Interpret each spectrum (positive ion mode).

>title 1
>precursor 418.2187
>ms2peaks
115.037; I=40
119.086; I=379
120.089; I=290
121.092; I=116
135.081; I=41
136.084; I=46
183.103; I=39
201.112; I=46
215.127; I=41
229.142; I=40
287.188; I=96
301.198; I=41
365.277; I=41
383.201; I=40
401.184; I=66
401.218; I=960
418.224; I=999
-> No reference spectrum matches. Tentative formulas, best first: C18H32N3O8+ 0.45. By mass alone: 119.086 C9H11+. tR 35 s.

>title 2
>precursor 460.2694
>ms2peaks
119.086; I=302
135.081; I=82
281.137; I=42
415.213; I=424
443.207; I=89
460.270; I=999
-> Tentative composition C26H38NO6+. Confidence 0.59. tR 35 s.
Annotated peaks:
- 460.270 precursor
- 415.213 C24H31O6+
- 281.137 C15H21O5+
- 135.081 C9H11O+
- 119.086 C9H11+

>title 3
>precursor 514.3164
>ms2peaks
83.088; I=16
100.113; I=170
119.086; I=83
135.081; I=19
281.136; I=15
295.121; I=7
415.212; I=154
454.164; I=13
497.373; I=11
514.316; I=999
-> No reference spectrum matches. Formula: undetermined. By mass alone: 135.081 C9H11O+, 119.086 C9H11+. tR 35 s.

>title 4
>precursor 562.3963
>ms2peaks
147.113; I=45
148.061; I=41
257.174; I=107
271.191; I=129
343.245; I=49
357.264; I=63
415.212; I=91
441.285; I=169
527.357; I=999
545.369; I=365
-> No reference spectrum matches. Formula: undetermined. Losses from the precursor: NH3 to 545.369, H2O + NH3 to 527.357. tR 36 s.

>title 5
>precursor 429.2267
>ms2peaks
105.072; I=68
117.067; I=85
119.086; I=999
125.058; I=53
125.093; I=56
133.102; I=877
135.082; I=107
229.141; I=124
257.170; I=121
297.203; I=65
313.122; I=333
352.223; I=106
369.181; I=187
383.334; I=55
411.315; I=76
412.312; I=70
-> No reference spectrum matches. Formula: undetermined. By mass alone: 133.102 C10H13+, 119.086 C9H11+. tR 48 s.

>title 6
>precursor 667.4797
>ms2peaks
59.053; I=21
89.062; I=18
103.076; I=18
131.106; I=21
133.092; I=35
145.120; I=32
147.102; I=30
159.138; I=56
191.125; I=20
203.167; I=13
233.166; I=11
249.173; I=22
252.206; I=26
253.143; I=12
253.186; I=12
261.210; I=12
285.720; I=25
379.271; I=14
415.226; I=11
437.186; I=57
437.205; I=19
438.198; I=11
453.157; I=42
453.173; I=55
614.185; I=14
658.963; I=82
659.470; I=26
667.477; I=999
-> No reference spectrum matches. Formula: undetermined. By mass alone: 147.102 C7H15O3+, 103.076 C5H11O2+. tR 48 s.

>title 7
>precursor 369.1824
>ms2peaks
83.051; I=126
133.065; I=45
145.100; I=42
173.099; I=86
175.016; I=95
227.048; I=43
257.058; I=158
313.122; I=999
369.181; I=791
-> Tentative composition C21H25N2O4+. This scan alone may not settle the call. Much of the strong signal is not assigned to this ion. tR 50 s.

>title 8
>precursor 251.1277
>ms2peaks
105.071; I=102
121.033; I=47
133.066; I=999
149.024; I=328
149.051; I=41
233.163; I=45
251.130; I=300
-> The ion is C14H19O4+. This scan alone may not settle the call. tR 52 s.

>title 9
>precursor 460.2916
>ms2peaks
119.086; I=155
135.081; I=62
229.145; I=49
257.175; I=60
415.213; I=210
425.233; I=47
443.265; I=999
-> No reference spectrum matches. Formula: undetermined. Losses from the precursor: NH3 to 443.265. By mass alone: 135.081 C9H11O+, 119.086 C9H11+. tR 53 s.

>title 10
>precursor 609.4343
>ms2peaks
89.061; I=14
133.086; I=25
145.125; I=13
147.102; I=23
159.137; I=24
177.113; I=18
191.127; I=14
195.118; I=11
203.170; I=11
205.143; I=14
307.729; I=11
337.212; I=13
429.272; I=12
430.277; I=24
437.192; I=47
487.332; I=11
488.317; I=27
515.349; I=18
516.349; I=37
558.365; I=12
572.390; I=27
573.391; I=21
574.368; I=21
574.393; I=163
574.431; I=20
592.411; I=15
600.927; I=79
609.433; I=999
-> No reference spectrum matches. Formula: undetermined. By mass alone: 147.102 C7H15O3+. tR 53 s.

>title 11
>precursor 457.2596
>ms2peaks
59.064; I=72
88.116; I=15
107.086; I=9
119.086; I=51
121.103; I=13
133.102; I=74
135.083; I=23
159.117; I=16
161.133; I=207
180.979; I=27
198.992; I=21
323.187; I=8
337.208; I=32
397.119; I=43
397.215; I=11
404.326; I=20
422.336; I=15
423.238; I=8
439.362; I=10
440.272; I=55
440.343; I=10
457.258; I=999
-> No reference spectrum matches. Formula: undetermined. By mass alone: 161.133 C12H17+, 159.117 C12H15+, 133.102 C10H13+, 119.086 C9H11+. tR 56 s.

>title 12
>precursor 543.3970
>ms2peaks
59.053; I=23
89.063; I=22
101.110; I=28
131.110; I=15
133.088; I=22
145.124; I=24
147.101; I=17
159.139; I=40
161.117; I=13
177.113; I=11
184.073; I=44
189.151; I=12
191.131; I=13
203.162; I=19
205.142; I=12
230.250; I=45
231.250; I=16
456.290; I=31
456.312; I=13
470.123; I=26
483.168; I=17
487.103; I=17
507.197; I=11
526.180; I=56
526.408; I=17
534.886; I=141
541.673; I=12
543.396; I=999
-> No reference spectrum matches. Formula: undetermined. By mass alone: 159.139 C9H19O2+. tR 56 s.

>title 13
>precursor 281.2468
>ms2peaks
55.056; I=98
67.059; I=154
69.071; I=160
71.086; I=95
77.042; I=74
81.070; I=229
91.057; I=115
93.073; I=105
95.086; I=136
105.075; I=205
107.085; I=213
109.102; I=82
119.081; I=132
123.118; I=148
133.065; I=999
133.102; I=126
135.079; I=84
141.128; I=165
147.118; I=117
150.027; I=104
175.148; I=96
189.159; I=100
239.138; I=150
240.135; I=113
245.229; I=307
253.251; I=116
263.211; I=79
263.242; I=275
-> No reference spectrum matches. Formula: undetermined. Losses from the precursor: CO to 253.251. By mass alone: 141.128 C9H17O+, 109.102 C8H13+, 107.085 C8H11+, 95.086 C7H11+, 81.070 C6H9+, 71.086 C5H11+. tR 57 s.

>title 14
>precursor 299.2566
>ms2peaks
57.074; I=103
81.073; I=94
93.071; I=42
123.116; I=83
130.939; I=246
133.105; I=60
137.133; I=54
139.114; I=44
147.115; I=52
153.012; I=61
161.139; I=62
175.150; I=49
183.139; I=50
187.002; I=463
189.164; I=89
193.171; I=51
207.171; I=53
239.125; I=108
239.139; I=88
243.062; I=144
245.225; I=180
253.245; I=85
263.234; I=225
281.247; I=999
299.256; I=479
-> Tentative composition C18H35O3+. This scan alone may not settle the call. tR 60 s.

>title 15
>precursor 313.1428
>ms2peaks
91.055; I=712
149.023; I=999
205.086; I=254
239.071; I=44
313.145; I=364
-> [M+H]+ of C19H20O4; probably Benzyl butyl phthalate, CCCCOC(=O)c1ccccc1C(=O)OCc1ccccc1 or a near isomer. Confidence 0.81. tR 60 s.
Annotated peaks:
- 313.145 precursor
- 239.071 C15H11O3+
- 205.086 C12H13O3+
- 149.023 C8H5O3+
Structure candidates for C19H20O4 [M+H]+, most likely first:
- 0.45 Benzyl butyl phthalate, CCCCOC(=O)c1ccccc1C(=O)OCc1ccccc1
- 0.55 not listed

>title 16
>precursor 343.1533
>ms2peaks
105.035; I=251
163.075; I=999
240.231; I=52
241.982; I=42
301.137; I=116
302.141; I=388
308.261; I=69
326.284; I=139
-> Tentatively Di(propylene glycol) dibenzoate, CC(COCC(C)OC(=O)c1ccccc1)OC(=O)c1ccccc1 (C20H22O5, [M+H]+). This scan alone may not settle the call. Confidence 0.55. tR 61 s.
Annotated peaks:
- 163.075 C10H11O2+
Structure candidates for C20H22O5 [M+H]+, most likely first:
- 0.55 Di(propylene glycol) dibenzoate, CC(COCC(C)OC(=O)c1ccccc1)OC(=O)c1ccccc1
- 0.09 2-(2-benzoyloxypropoxy)propyl benzoate, CC(COC(=O)c1ccccc1)OCC(C)OC(=O)c1ccccc1
- 0.08 3-(3-benzoyloxypropoxy)propyl benzoate, O=C(OCCCOCCCOC(=O)c1ccccc1)c1ccccc1
- 0.07 2-(1-benzoyloxypropan-2-yloxy)propyl benzoate, CC(COC(=O)c1ccccc1)OC(C)COC(=O)c1ccccc1
- 0.21 not listed

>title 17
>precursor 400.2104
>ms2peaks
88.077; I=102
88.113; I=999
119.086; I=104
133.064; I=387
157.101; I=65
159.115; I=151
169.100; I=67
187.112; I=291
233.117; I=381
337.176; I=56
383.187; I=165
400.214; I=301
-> Tentative composition C23H30NO5+. Confidence 0.72. tR 61 s.
Annotated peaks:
- 400.214 precursor
- 383.187 C23H27O5+
- 233.117 C14H17O3+
- 187.112 C13H15O+
- 169.100 C13H13+
- 157.101 C12H13+
- 133.064 C9H9O+
- 119.086 C9H11+

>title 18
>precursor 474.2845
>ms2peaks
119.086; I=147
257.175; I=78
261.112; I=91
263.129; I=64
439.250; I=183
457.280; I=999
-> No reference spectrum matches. Tentative formulas, best first: C27H40NO6+ 0.63. If C27H40NO6+: peaks explained: 439.250 C27H35O5+, 263.129 C15H19O4+, 261.112 C15H17O4+, 257.175 C14H25O4+, 119.086 C9H11+. Losses from the precursor: H2O + NH3 to 439.250. tR 61 s.

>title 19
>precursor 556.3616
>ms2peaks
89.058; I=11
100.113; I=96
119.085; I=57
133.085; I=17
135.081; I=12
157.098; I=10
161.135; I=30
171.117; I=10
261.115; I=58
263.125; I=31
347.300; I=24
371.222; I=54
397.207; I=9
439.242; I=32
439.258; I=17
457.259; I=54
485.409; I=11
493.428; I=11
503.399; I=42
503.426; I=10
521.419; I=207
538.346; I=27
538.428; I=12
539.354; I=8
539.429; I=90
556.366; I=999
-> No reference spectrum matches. Formula: undetermined. By mass alone: 135.081 C9H11O+, 119.085 C9H11+, 100.113 C6H14N+. tR 61 s.

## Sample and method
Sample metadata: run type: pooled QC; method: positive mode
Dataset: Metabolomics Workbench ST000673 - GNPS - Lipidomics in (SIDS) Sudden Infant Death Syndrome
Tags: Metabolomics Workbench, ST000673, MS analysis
